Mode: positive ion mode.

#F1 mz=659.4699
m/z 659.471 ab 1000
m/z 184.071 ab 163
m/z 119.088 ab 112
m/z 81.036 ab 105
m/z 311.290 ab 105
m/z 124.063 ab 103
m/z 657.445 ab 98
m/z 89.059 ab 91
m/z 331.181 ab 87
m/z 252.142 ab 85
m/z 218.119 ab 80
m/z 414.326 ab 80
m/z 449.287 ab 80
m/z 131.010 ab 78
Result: Formula: undetermined. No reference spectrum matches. Retention 3.9 min.

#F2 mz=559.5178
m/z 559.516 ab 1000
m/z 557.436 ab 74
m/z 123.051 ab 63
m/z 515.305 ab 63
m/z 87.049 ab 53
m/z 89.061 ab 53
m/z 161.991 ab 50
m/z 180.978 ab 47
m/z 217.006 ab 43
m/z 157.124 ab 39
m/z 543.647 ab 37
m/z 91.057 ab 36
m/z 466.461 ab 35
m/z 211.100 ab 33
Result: The ion is C34H68N2NaO2+. Another ion of the same compound would help confirm this. Retention 4.6 min.

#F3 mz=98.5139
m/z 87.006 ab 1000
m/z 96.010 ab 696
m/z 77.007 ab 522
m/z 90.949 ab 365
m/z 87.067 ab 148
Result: Formula: undetermined. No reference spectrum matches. Retention 1.5 min.

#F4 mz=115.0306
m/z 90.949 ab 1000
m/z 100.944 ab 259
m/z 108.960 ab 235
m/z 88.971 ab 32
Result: Reads as inorganic or metal-containing ion. Retention 1.0 min.

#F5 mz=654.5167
m/z 311.296 ab 1000 ann C20H39O2+
m/z 312.296 ab 165
m/z 89.060 ab 106
m/z 133.087 ab 103
m/z 86.097 ab 48
m/z 654.511 ab 46 ann precursor
m/z 81.068 ab 41 ann C6H9+
m/z 375.198 ab 41
m/z 83.089 ab 36
m/z 125.000 ab 32
m/z 93.070 ab 30
m/z 417.090 ab 30
Result: Tentatively CCCCCCCCCCCCCCCCCC(=O)OCCOCCOCCOCCOCCOCCOCCOCCO or a related isomer (C34H68O10, [M+NH4]+). Likely class: Fatty Acyls. Retention 3.8 min.
Structure candidates for C34H68O10 [M+NH4]+, most likely first: CCCCCCCCCCCCCCCCCC(=O)OCCOCCOCCOCCOCCOCCOCCOCCO, p=0.70 | none of these, p=0.30

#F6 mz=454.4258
m/z 270.318 ab 1000 ann C18H40N+ (C10H16O3 lost)
m/z 138.130 ab 840
m/z 184.134 ab 538 ann C10H18NO2+
m/z 166.124 ab 427 ann C10H16NO+
m/z 408.422 ab 399 ann C27H54NO+ (CH2O2 lost)
m/z 79.058 ab 313
m/z 93.072 ab 267 ann C7H9+
m/z 185.139 ab 230
m/z 268.306 ab 223
m/z 436.421 ab 220
m/z 82.066 ab 195 ann C5H8N+
m/z 454.427 ab 172 ann precursor
m/z 81.071 ab 148 ann C6H9+
m/z 438.415 ab 148
Result: Ion formula probably C28H56NO3+. Retention 3.9 min.

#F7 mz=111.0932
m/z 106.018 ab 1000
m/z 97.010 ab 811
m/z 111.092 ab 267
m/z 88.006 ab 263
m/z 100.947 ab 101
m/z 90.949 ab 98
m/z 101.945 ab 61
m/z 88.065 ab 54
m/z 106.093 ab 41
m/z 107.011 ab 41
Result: Ion formula probably C6H11N2+. Much of the strong signal is not assigned to this ion. Retention 4.8 min.

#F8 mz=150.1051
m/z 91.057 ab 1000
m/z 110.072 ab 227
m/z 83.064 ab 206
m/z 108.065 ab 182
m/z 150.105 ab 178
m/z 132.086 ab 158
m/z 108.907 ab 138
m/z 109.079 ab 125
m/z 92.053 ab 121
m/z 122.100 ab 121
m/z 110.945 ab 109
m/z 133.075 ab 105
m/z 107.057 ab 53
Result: Candidate ion formulas, none certain: C5H16N3S+ (score 0.28, explains 27%). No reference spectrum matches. Retention 5.1 min.

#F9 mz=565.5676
m/z 282.280 ab 1000 ann C18H36NO+
m/z 310.312 ab 942 ann C20H40NO+
m/z 283.283 ab 219
m/z 311.317 ab 144
m/z 309.330 ab 99
m/z 281.297 ab 93 ann C18H37N2+
m/z 565.566 ab 85 ann precursor
m/z 299.308 ab 74 ann C18H39N2O+
m/z 327.340 ab 51 ann C20H43N2O+
m/z 284.288 ab 35
m/z 312.316 ab 34
Result: Likely N-[2-(hexadecanoylamino)ethyl]octadecanamide, CCCCCCCCCCCCCCCCCC(=O)NCCNC(=O)CCCCCCCCCCCCCCC or a close isomer (C36H72N2O2, [M+H]+). Likely class: Fatty Acyls. Retention 4.9 min.
Structure candidates for C36H72N2O2 [M+H]+, most likely first: N-[2-(hexadecanoylamino)ethyl]octadecanamide, CCCCCCCCCCCCCCCCCC(=O)NCCNC(=O)CCCCCCCCCCCCCCC, p=0.73 | none of these, p=0.27

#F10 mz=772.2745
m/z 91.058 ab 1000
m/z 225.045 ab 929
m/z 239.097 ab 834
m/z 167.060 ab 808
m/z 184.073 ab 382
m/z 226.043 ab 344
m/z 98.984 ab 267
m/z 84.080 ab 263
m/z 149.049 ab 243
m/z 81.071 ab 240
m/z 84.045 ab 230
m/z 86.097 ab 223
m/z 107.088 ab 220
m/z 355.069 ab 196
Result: Formula: undetermined. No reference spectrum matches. Retention 5.7 min.

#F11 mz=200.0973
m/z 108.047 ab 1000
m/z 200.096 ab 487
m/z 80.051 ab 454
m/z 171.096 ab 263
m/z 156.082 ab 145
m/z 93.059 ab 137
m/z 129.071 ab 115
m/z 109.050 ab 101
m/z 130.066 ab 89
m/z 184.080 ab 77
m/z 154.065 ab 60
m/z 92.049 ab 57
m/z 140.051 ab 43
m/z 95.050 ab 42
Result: Formula: undetermined. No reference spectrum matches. Retention 5.7 min.

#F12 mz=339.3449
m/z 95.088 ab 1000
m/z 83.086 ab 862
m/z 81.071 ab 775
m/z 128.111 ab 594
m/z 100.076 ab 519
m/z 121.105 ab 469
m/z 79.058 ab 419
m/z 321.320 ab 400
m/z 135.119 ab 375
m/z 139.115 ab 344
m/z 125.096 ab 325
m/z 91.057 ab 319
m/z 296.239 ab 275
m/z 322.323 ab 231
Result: Formula: undetermined. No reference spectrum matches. Retention 7.0 min.

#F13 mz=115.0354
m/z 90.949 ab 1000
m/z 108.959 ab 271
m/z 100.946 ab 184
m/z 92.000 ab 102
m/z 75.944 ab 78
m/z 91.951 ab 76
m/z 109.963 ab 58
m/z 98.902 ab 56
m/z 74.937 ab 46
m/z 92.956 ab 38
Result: Reads as inorganic or metal-containing ion. Retention 1.9 min.

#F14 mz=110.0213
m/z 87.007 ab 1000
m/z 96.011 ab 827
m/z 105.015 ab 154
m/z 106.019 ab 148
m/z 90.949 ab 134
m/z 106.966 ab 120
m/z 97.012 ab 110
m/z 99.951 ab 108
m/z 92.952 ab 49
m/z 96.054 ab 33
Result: Likely magnesium adduct ion: MgC2H4N3O+. This scan alone may not settle the call. Retention 1.2 min.

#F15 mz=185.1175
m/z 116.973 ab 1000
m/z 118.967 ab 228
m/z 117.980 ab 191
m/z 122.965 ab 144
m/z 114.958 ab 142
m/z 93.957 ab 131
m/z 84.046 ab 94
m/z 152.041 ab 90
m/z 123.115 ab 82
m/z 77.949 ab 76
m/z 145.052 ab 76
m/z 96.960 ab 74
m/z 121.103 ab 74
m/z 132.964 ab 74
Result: Ion formula probably C10H17O3+. The call may need more than this one scan. Much of the strong signal is not assigned to this ion. Retention 4.5 min.

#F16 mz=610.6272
m/z 282.281 ab 1000 ann C18H36NO+
m/z 310.311 ab 767 ann C20H40NO+
m/z 311.318 ab 180
m/z 283.284 ab 157
m/z 327.343 ab 95
m/z 299.308 ab 69 ann C18H39N2O+
m/z 87.047 ab 64
m/z 309.330 ab 51
m/z 284.284 ab 48
m/z 281.296 ab 40
m/z 566.579 ab 37
Result: Ion formula probably C38H80N3O2+. Another ion of the same compound would help confirm this. Retention 4.9 min.

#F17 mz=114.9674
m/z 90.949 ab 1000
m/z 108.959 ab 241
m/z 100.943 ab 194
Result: Reads as inorganic or metal-containing ion. Retention 1.5 min.

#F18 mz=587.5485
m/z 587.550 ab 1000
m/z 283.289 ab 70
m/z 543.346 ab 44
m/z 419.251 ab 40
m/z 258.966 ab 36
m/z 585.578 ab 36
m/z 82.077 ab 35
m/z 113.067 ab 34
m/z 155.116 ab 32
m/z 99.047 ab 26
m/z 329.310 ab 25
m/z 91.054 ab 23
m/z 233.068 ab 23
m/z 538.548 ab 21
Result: The ion is C36H72N2NaO2+. Another ion of the same compound would help confirm this. Retention 4.9 min.

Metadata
MS platform: maXis
Preparation in this study: Two-step extraction: 50% methanol then 3:1 dichloromethane:methanol. Kinetex C8 50x2.1 mm column, water and acetonitrile with 0.1% formic acid, maXis QTOF mass spectrometer.
Run type: pooled QC
Project: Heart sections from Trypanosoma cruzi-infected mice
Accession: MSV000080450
